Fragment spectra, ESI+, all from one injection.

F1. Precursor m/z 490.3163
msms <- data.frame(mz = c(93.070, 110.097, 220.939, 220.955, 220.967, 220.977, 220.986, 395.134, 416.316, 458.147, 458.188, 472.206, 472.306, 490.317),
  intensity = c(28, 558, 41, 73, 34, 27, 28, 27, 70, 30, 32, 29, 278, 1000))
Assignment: Candidate ion formulas, none certain: C28H44NO6+ (score 0.96, explains 42%). Assuming C28H44NO6+: fragments: 472.306 C28H42NO5+, 416.316 C26H42NO3+, 110.097 C7H12N+, 93.070 C7H9+. Losses from the precursor: H2O to 472.306. Observed at 319 s.

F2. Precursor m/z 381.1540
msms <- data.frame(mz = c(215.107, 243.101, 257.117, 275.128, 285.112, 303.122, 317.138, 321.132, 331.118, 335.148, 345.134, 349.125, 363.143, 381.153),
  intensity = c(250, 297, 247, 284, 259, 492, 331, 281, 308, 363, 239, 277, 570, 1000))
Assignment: Losses from the precursor: 2 H2O to 345.134, CH2O2 + H2O to 317.138. Observed at 344 s.

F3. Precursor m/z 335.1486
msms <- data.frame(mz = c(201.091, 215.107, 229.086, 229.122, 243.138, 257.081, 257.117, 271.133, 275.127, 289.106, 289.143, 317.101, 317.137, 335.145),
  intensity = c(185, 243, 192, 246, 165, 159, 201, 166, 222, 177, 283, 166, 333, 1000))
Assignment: Losses from the precursor: CH2O2 to 289.143, C2H6O to 289.106, CH2O2 + H2O to 271.133. Observed at 318 s.

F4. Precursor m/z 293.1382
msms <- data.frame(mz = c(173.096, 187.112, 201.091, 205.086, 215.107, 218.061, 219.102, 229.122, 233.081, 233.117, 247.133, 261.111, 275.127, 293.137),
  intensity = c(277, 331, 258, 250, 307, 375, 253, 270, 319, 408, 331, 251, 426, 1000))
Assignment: The ion is C16H21O5+. Observed at 317 s.
Fragment ions: 293.137 precursor; 247.133 C15H19O3+ loss of CH2O2; 233.117 C14H17O3+ loss of C2H4O2; 233.081 C13H13O4+ loss of C3H8O; 229.122 C15H17O2+ loss of CH2O2 + H2O; 219.102 C13H15O3+ loss of C3H6O2; 215.107 C14H15O2+ loss of C2H6O3; 205.086 C12H13O3+ loss of C4H8O2; 201.091 C13H13O2+ loss of C3H8O3; 187.112 C13H15O+; 173.096 C12H13O+

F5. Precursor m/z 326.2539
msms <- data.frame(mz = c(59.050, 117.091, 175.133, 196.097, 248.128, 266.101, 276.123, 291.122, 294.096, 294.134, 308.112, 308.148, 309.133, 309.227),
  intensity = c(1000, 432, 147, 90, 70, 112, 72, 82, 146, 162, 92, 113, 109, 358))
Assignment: [M+NH4]+ of C15H32O6; probably PPG (5), CC(O)COC(C)COC(C)COC(C)COC(C)CO or a near isomer. Observed at 307 s.
Possible structures for C15H32O6 [M+NH4]+ (probability): PPG (5), CC(O)COC(C)COC(C)COC(C)COC(C)CO (0.28); OCCCOCCCOCCCOCCCOCCCO (0.09); other (0.63)
Fragment ions: 309.227 C15H33O6+ loss of NH3; 175.133 C9H19O3+; 117.091 C6H13O2+; 59.050 C3H7O+

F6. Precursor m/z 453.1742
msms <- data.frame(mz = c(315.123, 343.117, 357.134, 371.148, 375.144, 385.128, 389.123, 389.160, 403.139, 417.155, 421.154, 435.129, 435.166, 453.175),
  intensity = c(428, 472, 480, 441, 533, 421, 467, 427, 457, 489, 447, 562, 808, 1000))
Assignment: Best ion formula, uncertain: C22H29O10+. A better scan would help confirm this. Observed at 315 s.
Fragment ions: 453.175 precursor; 435.166 C22H27O9+ loss of H2O; 417.155 C22H25O8+ loss of 2 H2O; 403.139 C21H23O8+ loss of CH6O2; 389.160 C21H25O7+ loss of CH2O2 + H2O; 389.123 C20H21O8+ loss of C2H8O2; 385.128 C21H21O7+ loss of CH8O3; 375.144 C20H23O7+ loss of C2H6O3; 357.134 C20H21O6+ loss of C2H8O4; 343.117 C19H19O6+; 315.123 C18H19O5+

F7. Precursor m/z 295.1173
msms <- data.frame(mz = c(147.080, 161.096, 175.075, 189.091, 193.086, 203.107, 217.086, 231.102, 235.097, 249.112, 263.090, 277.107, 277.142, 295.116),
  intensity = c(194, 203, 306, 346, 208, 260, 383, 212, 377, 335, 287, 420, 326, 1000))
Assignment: Losses from the precursor: H2O to 277.107, CH2O2 to 249.112, C2H4O2 to 235.097, CH2O2 + H2O to 231.102. Observed at 309 s.

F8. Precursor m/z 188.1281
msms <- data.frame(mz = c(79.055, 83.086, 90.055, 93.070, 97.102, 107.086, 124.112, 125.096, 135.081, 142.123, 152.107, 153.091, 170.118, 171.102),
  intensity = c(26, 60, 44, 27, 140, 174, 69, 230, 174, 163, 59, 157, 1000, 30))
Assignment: Tentatively 9-amino-9-oxononanoic acid, NC(=O)CCCCCCCC(=O)O (C9H17NO3, [M+H]+). Observed at 314 s.
Possible structures for C9H17NO3 [M+H]+ (probability): 9-amino-9-oxononanoic acid, NC(=O)CCCCCCCC(=O)O (0.53); 8-amino-7-oxononanoic acid, CC(N)C(=O)CCCCCC(=O)O (0.07); 8-amino-2-methyl-8-oxooctanoic acid, CC(CCCCCC(N)=O)C(=O)O (0.05); other (0.35)
Fragment ions: 170.118 C9H16NO2+ loss of H2O; 153.091 C9H13O2+ loss of H2O + NH3; 152.107 C9H14NO+ loss of 2 H2O; 142.123 C8H16NO+ loss of CH2O2; 135.081 C9H11O+ loss of 2 H2O + NH3; 125.096 C8H13O+ loss of CH5NO2; 124.112 C8H14N+ loss of CH2O2 + H2O; 107.086 C8H11+ loss of CH7NO3; 97.102 C7H13+ loss of C2H5NO3; 90.055 C3H8NO2+ loss of C6H10O; 83.086 C6H11+

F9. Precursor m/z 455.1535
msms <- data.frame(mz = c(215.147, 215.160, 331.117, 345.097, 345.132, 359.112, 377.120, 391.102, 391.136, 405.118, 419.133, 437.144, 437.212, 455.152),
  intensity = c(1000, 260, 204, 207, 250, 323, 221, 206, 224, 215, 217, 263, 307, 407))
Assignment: Losses from the precursor: H2O to 437.144, 2 H2O to 419.133. Observed at 301 s.

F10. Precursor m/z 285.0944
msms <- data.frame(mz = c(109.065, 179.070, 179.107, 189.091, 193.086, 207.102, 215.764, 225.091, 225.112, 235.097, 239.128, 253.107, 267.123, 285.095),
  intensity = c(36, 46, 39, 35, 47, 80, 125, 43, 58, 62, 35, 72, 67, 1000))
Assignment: The ion is C11H18NaO7+. Another ion of the same compound would help confirm this. Observed at 331 s.

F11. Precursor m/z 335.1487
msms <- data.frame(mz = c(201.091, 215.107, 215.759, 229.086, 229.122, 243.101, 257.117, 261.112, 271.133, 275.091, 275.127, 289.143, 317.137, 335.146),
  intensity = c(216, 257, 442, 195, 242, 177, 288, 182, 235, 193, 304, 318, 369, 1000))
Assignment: Losses from the precursor: CH2O2 to 289.143, CH2O2 + H2O to 271.133. Observed at 338 s.

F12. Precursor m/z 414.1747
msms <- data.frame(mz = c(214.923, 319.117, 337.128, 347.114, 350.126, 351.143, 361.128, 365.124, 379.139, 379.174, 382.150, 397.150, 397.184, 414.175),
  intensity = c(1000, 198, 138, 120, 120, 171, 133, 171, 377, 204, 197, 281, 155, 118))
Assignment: Best ion formula, uncertain: C19H28NO9+. A better scan would help confirm this. Observed at 336 s.

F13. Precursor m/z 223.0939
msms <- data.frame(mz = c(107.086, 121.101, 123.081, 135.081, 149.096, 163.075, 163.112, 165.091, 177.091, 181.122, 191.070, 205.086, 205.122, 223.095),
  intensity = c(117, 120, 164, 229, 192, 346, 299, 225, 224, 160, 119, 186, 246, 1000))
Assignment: Best ion formula, uncertain: C10H16NaO4+. Observed at 311 s.
Fragment ions: 223.095 precursor; 165.091 C10H13O2+ loss of H3NaO2; 163.075 C10H11O2+ loss of H5NaO2; 149.096 C10H13O+ loss of H3NaO3; 135.081 C9H11O+ loss of CH5NaO3; 123.081 C8H11O+; 121.101 C9H13+; 107.086 C8H11+

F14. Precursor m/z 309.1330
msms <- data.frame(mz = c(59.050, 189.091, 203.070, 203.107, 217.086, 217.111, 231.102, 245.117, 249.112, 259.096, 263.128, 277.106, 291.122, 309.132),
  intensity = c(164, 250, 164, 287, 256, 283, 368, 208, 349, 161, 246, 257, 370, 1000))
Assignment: Losses from the precursor: CH2O2 to 263.128, C2H4O2 to 249.112, CH2O2 + H2O to 245.117. Observed at 326 s.

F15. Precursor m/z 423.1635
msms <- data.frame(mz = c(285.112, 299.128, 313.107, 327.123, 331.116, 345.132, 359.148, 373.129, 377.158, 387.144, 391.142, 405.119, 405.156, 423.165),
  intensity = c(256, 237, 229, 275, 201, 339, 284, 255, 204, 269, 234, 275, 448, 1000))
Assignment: Likely formula C21H26O9 ([M+H]+, ion C21H27O9+). Observed at 315 s.
Fragment ions: 423.165 precursor; 405.156 C21H25O8+ loss of H2O; 387.144 C21H23O7+ loss of 2 H2O; 373.129 C20H21O7+ loss of CH6O2; 327.123 C19H19O5+ loss of C2H8O4; 313.107 C18H17O5+; 299.128 C18H19O4+; 285.112 C17H17O4+

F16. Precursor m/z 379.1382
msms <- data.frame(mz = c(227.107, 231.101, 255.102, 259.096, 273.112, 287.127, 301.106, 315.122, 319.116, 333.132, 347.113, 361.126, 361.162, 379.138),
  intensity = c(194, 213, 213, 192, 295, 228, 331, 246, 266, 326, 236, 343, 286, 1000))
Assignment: Likely formula C19H22O8 ([M+H]+, ion C19H23O8+). Observed at 302 s.
Fragment ions: 379.138 precursor; 347.113 C18H19O7+ loss of CH4O; 259.096 C15H15O4+; 255.102 C16H15O3+; 231.101 C14H15O3+; 227.107 C15H15O2+

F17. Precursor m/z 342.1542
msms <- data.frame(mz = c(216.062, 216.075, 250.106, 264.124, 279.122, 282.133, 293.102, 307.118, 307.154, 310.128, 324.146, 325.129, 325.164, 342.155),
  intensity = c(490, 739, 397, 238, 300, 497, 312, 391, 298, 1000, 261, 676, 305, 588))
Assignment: Best ion formula, uncertain: C16H24NO7+. Observed at 339 s.
Fragment ions: 342.155 precursor; 325.129 C16H21O7+ loss of NH3; 324.146 C16H22NO6+ loss of H2O; 310.128 C15H20NO6+ loss of CH4O; 307.118 C16H19O6+ loss of H2O + NH3; 293.102 C15H17O6+ loss of CH7NO; 264.124 C14H18NO4+ loss of C2H6O3

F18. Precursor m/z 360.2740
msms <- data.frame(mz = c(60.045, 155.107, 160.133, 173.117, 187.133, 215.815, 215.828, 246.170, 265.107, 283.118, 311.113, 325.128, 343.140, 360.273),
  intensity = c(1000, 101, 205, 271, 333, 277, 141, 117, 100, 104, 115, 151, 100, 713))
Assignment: Likely formula C19H37NO5 ([M+H]+, ion C19H38NO5+). Observed at 340 s.
Fragment ions: 360.273 precursor; 246.170 C12H24NO4+; 187.133 C10H19O3+; 173.117 C9H17O3+; 160.133 C8H18NO2+; 155.107 C9H15O2+; 60.045 C2H6NO+

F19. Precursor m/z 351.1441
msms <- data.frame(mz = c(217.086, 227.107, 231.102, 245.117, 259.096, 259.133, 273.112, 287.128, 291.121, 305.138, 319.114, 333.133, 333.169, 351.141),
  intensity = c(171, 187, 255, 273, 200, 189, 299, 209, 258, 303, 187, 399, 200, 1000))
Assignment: Unknown. Observed at 336 s.

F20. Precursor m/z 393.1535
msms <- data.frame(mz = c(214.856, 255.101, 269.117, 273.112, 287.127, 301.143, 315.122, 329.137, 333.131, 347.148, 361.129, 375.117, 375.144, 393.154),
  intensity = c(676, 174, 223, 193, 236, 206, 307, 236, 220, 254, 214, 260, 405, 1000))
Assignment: Likely formula C20H24O8 ([M+H]+, ion C20H25O8+). Observed at 330 s.

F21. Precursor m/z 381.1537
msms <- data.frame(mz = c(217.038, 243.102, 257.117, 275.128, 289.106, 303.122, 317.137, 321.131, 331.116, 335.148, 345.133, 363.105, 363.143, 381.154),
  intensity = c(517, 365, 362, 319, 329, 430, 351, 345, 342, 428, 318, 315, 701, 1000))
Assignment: Likely formula C19H24O8 ([M+H]+, ion C19H25O8+). Observed at 316 s.

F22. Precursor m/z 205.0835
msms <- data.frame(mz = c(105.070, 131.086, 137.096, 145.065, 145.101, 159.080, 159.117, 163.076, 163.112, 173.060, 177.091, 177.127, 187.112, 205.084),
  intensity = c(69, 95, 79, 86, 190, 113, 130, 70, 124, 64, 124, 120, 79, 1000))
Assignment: Best ion formula, uncertain: C10H14NaO3+. Observed at 307 s.

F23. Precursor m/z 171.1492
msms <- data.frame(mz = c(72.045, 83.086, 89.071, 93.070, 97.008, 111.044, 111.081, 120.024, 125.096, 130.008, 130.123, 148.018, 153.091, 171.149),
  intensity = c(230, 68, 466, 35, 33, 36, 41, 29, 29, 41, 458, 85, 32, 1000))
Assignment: The ion is C9H19N2O+. A better scan would help confirm this. Observed at 326 s.
Fragment ions: 171.149 precursor; 130.123 C7H16NO+ loss of C2H3N; 125.096 C8H13O+ loss of CH6N2; 111.081 C7H11O+ loss of C2H8N2; 93.070 C7H9+ loss of C2H10N2O; 89.071 C3H9N2O+ loss of C6H10; 83.086 C6H11+ loss of C3H8N2O; 72.045 C3H6NO+ loss of C6H13N

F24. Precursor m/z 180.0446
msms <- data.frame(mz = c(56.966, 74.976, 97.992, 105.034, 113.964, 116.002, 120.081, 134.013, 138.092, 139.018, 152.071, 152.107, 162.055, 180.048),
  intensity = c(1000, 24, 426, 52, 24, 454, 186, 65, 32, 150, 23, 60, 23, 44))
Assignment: Likely calcium adduct ion: CaC6H10N3O+. Observed at 305 s.

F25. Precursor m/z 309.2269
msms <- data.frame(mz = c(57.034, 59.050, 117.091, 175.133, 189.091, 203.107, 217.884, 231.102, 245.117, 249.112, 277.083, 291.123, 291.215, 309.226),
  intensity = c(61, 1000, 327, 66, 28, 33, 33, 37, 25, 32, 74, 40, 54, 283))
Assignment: Likely formula C15H32O6 ([M+H]+, ion C15H33O6+). A better scan would help confirm this. Observed at 303 s.
Possible structures for C15H32O6 [M+H]+ (probability): PPG (5), CC(O)COC(C)COC(C)COC(C)COC(C)CO (0.30); CC(O)COCC(C)OC(C)COCC(C)OC(C)CO (0.04); CC(O)COC(C)COCC(C)OCC(C)OCC(C)O (0.03); other (0.63)
Fragment ions: 309.226 precursor; 175.133 C9H19O3+; 117.091 C6H13O2+; 59.050 C3H7O+; 57.034 C3H5O+

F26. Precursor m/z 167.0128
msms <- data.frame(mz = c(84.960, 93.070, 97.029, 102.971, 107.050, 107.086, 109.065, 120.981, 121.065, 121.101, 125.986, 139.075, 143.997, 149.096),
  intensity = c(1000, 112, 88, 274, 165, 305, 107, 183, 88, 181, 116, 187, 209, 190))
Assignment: Likely calcium adduct ion: CaC5H7N2O2+. Observed at 344 s.

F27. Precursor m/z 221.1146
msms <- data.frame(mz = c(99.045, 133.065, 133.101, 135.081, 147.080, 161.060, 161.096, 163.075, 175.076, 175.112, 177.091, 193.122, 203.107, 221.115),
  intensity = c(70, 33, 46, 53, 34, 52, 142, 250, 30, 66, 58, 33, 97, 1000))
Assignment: Likely formula C11H18O3 ([M+Na]+, ion C11H18NaO3+). Observed at 343 s.

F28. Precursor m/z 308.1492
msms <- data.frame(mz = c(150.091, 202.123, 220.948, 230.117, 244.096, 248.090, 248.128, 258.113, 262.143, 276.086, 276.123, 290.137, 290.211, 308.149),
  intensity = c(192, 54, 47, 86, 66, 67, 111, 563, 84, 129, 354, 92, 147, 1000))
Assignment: Likely formula C16H21NO5 ([M+H]+, ion C16H22NO5+). Observed at 333 s.
Fragment ions: 308.149 precursor; 276.123 C15H18NO4+ loss of CH4O; 258.113 C15H16NO3+ loss of CH6O2; 202.123 C13H16NO+; 150.091 C9H12NO+

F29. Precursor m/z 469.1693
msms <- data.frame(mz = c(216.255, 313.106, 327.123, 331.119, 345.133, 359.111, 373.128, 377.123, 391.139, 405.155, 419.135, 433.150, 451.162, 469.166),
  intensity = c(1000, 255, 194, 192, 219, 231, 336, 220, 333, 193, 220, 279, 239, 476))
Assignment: Best ion formula, uncertain: C22H29O11+. A better scan would help confirm this. Observed at 322 s.
Fragment ions: 451.162 C22H27O10+ loss of H2O; 433.150 C22H25O9+ loss of 2 H2O; 419.135 C21H23O9+ loss of CH6O2; 405.155 C21H25O8+ loss of CH2O2 + H2O; 391.139 C20H23O8+ loss of C2H6O3; 377.123 C19H21O8+ loss of C3H8O3; 345.133 C19H21O6+; 331.119 C18H19O6+; 327.123 C19H19O5+

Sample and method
Source given for the study: environmental samples
Material: algae extract 15% in marine DOM
Method: laboratory 8
Extract: PPL solid-phase extraction
Data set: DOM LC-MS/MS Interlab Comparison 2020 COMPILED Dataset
